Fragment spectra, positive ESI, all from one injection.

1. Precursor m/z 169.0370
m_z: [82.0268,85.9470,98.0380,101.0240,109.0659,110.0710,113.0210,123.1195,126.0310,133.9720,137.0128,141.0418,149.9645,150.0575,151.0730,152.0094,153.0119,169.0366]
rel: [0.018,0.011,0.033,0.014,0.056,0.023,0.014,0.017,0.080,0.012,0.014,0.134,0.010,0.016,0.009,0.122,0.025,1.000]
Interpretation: Losses from the precursor: NH3 to 152.0094, CO to 141.0418, HNCO to 126.0310. No formula scored well. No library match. Observed at 0.4 min.

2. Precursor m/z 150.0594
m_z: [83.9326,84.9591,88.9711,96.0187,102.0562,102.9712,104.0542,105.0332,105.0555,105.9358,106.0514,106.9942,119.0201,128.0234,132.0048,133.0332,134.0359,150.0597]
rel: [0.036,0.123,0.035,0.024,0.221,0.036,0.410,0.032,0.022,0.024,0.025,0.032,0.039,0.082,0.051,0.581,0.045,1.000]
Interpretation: Losses from the precursor: NH3 to 133.0332, CH2O2 to 104.0542, CH4S to 102.0562. No formula scored well. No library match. Observed at 0.4 min.

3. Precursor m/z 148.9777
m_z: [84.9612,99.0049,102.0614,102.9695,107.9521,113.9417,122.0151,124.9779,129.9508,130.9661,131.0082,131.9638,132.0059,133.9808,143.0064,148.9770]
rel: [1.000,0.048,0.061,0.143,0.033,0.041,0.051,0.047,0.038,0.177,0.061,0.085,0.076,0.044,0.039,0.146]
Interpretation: Likely iron adduct ion: FeC2H7NO3+. (p = 0.96). Observed at 0.6 min.

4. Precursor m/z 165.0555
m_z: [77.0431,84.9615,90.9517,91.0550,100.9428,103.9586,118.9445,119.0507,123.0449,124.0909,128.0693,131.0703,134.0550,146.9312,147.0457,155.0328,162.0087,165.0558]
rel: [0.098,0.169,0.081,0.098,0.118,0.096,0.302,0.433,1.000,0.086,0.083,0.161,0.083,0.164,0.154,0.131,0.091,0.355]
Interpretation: The ion is C9H9O3+. A better scan would help confirm this. Observed at 0.4 min.

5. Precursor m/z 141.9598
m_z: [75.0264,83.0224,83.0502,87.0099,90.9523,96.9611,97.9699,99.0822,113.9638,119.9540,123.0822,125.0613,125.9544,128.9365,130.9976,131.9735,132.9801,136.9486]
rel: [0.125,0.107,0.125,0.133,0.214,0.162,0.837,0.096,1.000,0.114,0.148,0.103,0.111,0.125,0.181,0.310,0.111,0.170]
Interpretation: Likely inorganic or metal-containing ion. (p = 0.65). Observed at 0.7 min.

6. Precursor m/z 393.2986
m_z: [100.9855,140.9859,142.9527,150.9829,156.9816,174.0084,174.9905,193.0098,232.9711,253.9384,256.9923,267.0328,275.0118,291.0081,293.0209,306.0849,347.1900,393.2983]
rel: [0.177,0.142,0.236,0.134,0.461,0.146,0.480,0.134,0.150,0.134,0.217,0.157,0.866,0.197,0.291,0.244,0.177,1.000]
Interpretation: Ion formula probably C22H42NaO4+. Another ion of the same compound would help confirm this. Much of the strong signal is not assigned to this ion. Observed at 0.5 min.

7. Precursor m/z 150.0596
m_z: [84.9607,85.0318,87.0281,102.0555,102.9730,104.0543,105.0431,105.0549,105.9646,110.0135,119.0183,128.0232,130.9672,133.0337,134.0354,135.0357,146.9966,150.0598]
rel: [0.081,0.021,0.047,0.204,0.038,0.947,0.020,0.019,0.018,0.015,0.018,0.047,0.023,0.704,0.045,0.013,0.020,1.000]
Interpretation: Losses from the precursor: NH3 to 133.0337, CH2O2 to 104.0543, CH4S to 102.0555. No formula scored well. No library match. Observed at 0.4 min.

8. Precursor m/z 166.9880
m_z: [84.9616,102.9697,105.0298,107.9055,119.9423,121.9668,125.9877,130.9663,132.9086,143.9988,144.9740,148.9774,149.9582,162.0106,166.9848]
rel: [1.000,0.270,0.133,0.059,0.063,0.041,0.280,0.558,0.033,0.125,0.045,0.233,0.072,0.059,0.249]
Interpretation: Likely inorganic or metal-containing ion. (p = 0.80). Observed at 0.8 min.

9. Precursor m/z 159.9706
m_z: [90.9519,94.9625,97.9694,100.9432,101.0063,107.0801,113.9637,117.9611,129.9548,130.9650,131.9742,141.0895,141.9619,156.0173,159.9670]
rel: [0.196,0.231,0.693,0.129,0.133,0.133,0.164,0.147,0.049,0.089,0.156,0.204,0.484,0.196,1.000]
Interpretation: Likely inorganic or metal-containing ion. (p = 0.65). Observed at 0.5 min.

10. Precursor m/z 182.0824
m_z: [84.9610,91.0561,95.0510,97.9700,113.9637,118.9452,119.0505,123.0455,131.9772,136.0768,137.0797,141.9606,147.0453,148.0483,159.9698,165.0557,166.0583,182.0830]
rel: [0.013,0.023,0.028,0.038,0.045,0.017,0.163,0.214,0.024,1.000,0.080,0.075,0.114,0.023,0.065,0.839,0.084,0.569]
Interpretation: Losses from the precursor: NH3 to 165.0557, H2O + NH3 to 147.0453, CH2O2 to 136.0768. No formula scored well. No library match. Observed at 0.6 min.

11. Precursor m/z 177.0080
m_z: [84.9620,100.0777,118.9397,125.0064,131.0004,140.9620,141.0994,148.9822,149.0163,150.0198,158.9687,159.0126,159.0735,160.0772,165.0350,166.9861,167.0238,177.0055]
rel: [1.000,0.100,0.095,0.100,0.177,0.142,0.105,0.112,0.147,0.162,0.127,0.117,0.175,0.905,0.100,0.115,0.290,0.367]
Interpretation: Likely iron adduct ion: FeC5H10N2Na+. A better scan would help confirm this. (p = 0.69). Observed at 0.7 min.

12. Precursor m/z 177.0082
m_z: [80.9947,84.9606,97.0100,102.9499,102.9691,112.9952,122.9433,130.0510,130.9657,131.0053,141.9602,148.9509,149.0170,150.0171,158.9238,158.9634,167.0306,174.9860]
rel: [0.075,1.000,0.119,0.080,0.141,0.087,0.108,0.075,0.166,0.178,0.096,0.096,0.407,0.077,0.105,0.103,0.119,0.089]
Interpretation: Likely iron adduct ion: FeC4H11NO3+. A better scan would help confirm this. (p = 0.78). Observed at 0.7 min.

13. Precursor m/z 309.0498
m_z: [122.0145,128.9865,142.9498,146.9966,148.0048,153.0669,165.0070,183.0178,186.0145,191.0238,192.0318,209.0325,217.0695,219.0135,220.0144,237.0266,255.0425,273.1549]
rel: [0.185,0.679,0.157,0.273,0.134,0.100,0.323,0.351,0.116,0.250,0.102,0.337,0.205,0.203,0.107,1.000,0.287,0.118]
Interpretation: Losses from the precursor: C6H10O5 to 146.9966, C6H12O6 to 128.9865. No formula scored well. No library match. Observed at 0.4 min.

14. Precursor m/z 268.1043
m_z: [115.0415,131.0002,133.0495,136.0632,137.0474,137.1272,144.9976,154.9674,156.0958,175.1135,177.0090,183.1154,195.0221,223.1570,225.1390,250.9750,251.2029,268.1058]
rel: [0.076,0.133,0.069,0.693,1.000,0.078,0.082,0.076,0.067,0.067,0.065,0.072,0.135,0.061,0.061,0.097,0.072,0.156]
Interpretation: Tentatively Adenosine, Nc1ncnc2c1ncn2C1OC(CO)C(O)C1O (C10H13N5O4, [M+H]+). (p = 0.61). Observed at 0.7 min.
Annotated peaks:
133.0495 C5H9O4+
136.0632 C7H8N2O+•
137.0474 C7H7NO2+•
268.1058 C10H14N5O4+ (precursor)
Ranked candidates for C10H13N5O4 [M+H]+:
Adenosine, Nc1ncnc2c1ncn2C1OC(CO)C(O)C1O 61%
something else 39%

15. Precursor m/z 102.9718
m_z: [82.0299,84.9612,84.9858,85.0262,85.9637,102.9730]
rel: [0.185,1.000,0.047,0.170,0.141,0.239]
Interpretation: Likely inorganic or metal-containing ion. (p = 0.80). Observed at 0.8 min.

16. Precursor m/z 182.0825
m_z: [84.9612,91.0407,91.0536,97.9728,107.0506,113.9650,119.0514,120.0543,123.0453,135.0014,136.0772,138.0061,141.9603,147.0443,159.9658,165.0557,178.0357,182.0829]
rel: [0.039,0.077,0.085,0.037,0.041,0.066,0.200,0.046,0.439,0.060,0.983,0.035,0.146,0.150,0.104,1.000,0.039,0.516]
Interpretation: Losses from the precursor: NH3 to 165.0557, H2O + NH3 to 147.0443, CH2O2 to 136.0772. No formula scored well. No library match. Observed at 0.4 min.

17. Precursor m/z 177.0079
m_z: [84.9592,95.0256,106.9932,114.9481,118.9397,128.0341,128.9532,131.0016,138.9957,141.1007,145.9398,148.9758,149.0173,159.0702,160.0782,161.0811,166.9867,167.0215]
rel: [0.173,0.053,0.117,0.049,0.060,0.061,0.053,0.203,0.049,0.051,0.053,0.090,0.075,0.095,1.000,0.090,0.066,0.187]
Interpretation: Likely iron adduct ion: FeC5H10N2Na+. A better scan would help confirm this. (p = 0.69). Observed at 0.7 min.

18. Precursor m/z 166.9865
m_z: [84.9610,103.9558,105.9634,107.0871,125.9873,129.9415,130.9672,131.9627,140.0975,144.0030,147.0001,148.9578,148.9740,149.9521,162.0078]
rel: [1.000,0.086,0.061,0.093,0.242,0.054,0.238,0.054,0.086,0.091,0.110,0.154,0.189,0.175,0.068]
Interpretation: Likely inorganic or metal-containing ion. (p = 0.80). Observed at 0.7 min.

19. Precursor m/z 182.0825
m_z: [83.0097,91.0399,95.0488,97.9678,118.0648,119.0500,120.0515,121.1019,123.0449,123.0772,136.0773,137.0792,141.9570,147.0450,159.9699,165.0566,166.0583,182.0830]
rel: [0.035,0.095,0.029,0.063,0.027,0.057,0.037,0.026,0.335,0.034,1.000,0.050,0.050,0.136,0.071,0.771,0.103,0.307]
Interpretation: Losses from the precursor: NH3 to 165.0566, H2O + NH3 to 147.0450, CH2O2 to 136.0773. No formula scored well. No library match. Observed at 0.4 min.

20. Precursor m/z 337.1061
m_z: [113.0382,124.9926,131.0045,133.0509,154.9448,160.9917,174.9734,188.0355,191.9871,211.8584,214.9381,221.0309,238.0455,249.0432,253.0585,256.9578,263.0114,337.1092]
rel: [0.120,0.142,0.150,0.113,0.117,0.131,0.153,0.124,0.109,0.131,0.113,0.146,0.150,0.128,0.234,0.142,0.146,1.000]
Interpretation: No formula scored well. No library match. Observed at 0.6 min.

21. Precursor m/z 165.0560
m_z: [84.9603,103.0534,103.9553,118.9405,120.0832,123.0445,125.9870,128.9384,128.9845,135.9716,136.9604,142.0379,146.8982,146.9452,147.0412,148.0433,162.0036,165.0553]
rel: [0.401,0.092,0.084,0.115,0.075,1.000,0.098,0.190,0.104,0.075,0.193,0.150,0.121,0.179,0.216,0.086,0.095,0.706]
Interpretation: Losses from the precursor: C2H2O to 123.0445. No formula scored well. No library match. Observed at 0.4 min.

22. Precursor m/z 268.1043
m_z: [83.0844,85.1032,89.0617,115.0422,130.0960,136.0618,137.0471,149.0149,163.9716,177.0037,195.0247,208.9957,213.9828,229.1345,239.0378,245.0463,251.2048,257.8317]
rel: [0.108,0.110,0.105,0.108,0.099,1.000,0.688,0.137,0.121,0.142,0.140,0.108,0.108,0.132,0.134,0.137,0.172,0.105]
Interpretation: Ion formula probably C10H14N5O4+. (p = 0.86). Observed at 0.7 min.
Annotated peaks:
115.0422 C8H5N+•
136.0618 C5H6N5+
137.0471 C7H7NO2+•
Ranked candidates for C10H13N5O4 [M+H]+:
Adenosine, Nc1ncnc2c1ncn2C1OC(CO)C(O)C1O 26%
2-(hydroxymethyl)-5-(2-imino-1H-purin-9-yl)oxolane-3,4-diol, N=c1nc2c(c[nH]1)ncn2C1OC(CO)C(O)C1O 4%
something else 70%

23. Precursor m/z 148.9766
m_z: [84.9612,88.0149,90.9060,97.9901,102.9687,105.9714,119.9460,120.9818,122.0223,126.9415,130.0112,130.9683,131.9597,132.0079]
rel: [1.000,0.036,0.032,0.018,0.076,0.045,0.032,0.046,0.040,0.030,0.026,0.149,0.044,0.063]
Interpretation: Likely iron adduct ion: FeC2H7NO3+. (p = 0.96). Observed at 0.7 min.

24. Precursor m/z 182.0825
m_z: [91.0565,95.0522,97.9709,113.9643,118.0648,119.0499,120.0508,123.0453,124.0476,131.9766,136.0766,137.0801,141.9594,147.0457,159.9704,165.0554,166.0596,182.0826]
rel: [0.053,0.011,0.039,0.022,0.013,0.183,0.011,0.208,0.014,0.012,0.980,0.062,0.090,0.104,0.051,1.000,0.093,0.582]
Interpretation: Losses from the precursor: NH3 to 165.0554, H2O + NH3 to 147.0457, CH2O2 to 136.0766. No formula scored well. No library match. Observed at 0.6 min.

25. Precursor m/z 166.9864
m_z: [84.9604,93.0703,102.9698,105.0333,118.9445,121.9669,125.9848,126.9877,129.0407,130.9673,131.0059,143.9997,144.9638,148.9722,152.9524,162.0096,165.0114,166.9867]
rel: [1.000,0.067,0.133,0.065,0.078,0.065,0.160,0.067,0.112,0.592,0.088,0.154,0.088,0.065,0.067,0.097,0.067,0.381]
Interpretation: Likely inorganic or metal-containing ion. (p = 0.80). Observed at 0.7 min.

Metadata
Organism or sample type: Mus musculus
Instrument: maXis 4G
Preparation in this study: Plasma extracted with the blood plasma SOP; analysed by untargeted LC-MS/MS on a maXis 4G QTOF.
Group: germ-free mouse
Data set: Nobel twin study blood plasma
